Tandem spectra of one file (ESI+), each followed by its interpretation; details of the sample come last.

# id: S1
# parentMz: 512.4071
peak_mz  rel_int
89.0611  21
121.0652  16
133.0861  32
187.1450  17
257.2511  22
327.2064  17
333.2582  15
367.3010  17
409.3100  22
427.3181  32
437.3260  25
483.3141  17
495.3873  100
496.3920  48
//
Tentative composition C33H54NO3+. This scan alone may not settle the call. Retention time: 402 s.
Fragment ions: 121.0652 C8H9O+; 367.3010 C26H39O+; 409.3100 C28H41O2+; 427.3181 C28H43O3+; 495.3873 C33H51O3+

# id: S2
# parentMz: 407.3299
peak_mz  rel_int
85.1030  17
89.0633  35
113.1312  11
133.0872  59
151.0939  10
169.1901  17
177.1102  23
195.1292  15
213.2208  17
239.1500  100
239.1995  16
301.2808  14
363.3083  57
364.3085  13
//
Small ions: 113.1312 C8H17+, 85.1030 C6H13+. Retention time: 402 s.

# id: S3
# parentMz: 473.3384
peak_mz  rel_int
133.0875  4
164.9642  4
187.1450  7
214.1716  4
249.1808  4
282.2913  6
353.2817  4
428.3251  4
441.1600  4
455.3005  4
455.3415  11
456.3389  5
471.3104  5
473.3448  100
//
Tentative composition C24H50NaO7+. Another ion of the same compound would help confirm this. Retention time: 404 s.

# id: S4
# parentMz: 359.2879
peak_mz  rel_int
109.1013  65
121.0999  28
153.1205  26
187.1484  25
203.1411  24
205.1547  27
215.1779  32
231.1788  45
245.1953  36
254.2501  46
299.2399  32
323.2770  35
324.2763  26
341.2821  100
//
Ranked ion formulas (unconfirmed): C19H39N2O4+ 0.19. Retention time: 407 s.

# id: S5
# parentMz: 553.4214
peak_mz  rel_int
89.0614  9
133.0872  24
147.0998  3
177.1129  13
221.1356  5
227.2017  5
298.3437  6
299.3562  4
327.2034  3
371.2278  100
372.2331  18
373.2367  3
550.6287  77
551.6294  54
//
Tentative composition C36H57O4+. Another ion of the same compound would help confirm this. Much of the strong signal is not assigned to this ion. Retention time: 415 s.

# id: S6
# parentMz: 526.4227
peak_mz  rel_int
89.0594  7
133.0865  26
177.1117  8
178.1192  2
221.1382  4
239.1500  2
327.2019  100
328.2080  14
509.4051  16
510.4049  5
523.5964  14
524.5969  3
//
Small ions: 89.0594 C4H9O2+. Ranked ion formulas (unconfirmed): C29H56N3O5+ 0.21. Retention time: 416 s.

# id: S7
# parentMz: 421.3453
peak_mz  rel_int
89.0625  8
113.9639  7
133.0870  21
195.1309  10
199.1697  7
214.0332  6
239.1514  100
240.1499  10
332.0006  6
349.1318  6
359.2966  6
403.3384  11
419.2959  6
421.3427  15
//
Ranked ion formulas (unconfirmed): C25H45N2O3+ 0.11. Retention time: 419 s.

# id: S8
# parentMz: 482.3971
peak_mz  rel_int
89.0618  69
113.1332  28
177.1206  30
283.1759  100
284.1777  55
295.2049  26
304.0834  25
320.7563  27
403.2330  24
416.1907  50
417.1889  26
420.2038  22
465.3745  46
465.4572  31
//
Small ions: 113.1332 C8H17+. Retention time: 419 s.

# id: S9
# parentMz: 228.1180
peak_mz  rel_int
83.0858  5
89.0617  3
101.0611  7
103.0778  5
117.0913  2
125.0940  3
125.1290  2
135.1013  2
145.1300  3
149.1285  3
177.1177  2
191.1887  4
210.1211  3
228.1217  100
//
Composition C9H19NNaO4+; not identified further. Another ion of the same compound would help confirm this. Retention time: 421 s.

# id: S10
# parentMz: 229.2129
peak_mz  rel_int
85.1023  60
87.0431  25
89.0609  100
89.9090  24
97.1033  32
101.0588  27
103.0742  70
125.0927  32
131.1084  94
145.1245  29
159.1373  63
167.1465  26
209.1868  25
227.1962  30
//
Small ions: 87.0431 C4H7O2+. Retention time: 422 s.

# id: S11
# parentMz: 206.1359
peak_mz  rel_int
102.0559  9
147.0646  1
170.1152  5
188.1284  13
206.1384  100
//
[M+H]+ of C9H19NO4; best candidate, uncertain: Dexpanthenol, CC(C)(CO)C(O)C(=O)NCCCO. This scan alone may not settle the call. Retention time: 431 s.
Fragment ions: 102.0559 C4H8NO2+; 147.0646 C6H11O4+; 188.1284 C9H18NO3+; 206.1384 C9H20NO4+ precursor
Possible structures for C9H19NO4 [M+H]+ (probability): Dexpanthenol, CC(C)(CO)C(O)C(=O)NCCCO: 56%; 2,4-dihydroxy-N-(3-hydroxypropyl)-2,3-dimethylbutanamide, CC(CO)C(C)(O)C(=O)NCCCO: 6%; not listed: 38%

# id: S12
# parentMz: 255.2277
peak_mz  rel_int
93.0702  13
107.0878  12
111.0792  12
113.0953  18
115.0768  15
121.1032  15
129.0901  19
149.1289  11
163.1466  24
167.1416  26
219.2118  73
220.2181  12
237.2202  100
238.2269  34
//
Unknown. Retention time: 434 s.

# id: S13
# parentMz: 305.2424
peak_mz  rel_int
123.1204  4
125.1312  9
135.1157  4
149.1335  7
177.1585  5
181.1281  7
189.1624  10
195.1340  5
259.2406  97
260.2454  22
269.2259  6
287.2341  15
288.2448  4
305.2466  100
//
Losses from the precursor: H2O to 287.2341. Small ions: 125.1312 C9H17+. Ranked ion formulas (unconfirmed): C15H33N2O4+ 0.39. Retention time: 438 s.

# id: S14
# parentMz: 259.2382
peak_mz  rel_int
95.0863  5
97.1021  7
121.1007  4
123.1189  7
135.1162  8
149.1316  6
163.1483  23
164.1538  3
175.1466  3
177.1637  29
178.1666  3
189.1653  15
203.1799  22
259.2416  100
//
Small ions: 97.1021 C7H13+, 95.0863 C7H11+. Retention time: 441 s.

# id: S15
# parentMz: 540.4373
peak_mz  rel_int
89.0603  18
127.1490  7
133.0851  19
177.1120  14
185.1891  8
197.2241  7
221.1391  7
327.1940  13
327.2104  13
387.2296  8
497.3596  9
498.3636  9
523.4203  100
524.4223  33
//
Small ions: 127.1490 C9H19+, 89.0603 C4H9O2+. Commonly read as 89.0603 (polyethylene glycol unit), though other structures fit. Retention time: 441 s.

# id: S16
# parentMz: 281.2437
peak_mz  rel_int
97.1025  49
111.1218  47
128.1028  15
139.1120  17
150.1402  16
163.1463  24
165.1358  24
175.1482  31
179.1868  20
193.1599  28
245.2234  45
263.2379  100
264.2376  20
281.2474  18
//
Composition C18H33O2+; not identified further. This scan alone may not settle the call. Retention time: 442 s.
Fragment ions: 97.1025 C7H13+; 139.1120 C9H15O+; 163.1463 C12H19+; 193.1599 C13H21O+; 245.2234 C18H29+; 263.2379 C18H31O+; 281.2474 C18H33O2+ precursor

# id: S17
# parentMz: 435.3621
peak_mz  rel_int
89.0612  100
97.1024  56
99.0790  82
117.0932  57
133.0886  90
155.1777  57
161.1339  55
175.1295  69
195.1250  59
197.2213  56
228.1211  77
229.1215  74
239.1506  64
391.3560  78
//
Tentative composition C24H51O6+. This scan alone may not settle the call. Retention time: 444 s.

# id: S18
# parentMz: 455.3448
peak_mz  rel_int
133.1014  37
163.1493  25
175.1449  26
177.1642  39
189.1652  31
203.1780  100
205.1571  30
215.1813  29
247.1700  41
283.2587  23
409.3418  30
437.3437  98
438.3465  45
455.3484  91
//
Losses from the precursor: CH2O2 to 409.3418. Small ions: 163.1493 C12H19+. Retention time: 448 s.

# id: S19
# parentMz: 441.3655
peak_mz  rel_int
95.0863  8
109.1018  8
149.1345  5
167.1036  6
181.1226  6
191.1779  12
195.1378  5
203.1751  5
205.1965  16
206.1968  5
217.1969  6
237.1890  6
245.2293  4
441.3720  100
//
Small ions: 109.1018 C8H13+, 95.0863 C7H11+. Retention time: 455 s.

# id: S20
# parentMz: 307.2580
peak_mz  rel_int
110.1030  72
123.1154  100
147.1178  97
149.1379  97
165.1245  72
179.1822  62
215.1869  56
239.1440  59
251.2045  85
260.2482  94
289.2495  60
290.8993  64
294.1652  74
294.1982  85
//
Losses from the precursor: H2O to 289.2495. Retention time: 456 s.

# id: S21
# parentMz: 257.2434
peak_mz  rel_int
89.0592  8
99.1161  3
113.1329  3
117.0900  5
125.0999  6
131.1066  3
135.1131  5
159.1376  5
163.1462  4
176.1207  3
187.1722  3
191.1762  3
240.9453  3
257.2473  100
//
No confident match or formula. Retention time: 459 s.

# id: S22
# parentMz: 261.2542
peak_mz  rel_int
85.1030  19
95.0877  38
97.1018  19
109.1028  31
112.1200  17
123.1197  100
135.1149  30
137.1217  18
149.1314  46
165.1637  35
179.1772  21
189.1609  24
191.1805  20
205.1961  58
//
Tentative composition C19H33+. This scan alone may not settle the call. Retention time: 462 s.

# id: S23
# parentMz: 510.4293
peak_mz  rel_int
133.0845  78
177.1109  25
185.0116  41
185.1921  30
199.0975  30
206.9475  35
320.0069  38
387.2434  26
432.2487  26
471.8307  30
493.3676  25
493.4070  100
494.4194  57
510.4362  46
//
Tentative composition C27H60NO7+. This scan alone may not settle the call. Retention time: 463 s.

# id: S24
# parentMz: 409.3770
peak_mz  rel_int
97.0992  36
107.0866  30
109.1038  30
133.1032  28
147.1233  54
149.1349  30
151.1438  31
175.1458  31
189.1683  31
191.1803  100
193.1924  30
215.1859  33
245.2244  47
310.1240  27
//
Small ions: 147.1233 C5H15N4O+, 107.0866 C8H11+, 97.0992 C7H13+. Ranked ion formulas (unconfirmed): C25H49N2O2+ 0.18. Retention time: 472 s.

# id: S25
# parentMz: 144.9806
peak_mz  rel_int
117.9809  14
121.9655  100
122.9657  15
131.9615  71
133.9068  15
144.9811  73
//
Reads as iron adduct ion (FeC3H7NO2+). This scan alone may not settle the call. Retention time: 474 s.

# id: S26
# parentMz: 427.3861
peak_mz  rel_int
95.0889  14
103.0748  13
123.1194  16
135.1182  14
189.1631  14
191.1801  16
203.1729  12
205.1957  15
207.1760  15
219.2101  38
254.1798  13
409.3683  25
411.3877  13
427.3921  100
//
Small ions: 135.1182 C10H15+. Retention time: 481 s.

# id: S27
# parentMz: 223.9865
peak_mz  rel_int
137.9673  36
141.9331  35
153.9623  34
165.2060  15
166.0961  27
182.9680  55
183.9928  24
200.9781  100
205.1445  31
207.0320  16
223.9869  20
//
Reads as inorganic or metal-containing ion. This scan alone may not settle the call. Retention time: 484 s.

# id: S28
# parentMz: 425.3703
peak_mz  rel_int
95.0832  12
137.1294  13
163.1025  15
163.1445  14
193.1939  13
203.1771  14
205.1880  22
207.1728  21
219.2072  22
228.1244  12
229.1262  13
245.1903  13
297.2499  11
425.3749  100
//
No confident match or formula. Retention time: 485 s.

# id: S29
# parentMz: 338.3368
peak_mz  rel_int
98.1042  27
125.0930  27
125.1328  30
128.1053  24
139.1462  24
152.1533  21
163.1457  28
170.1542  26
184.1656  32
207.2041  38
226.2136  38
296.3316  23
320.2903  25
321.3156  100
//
Small ions: 139.1462 C10H19+, 125.1328 C9H17+. Retention time: 502 s.

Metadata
Organism or sample type: Homo sapiens
MS platform: maXis
Preparation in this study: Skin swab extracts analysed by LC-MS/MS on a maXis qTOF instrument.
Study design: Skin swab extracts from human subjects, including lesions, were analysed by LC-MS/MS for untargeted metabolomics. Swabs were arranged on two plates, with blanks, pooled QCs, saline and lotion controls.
Run details: material: skin swab extract
Project: skin swabs
Keywords: skin swabs, lesions
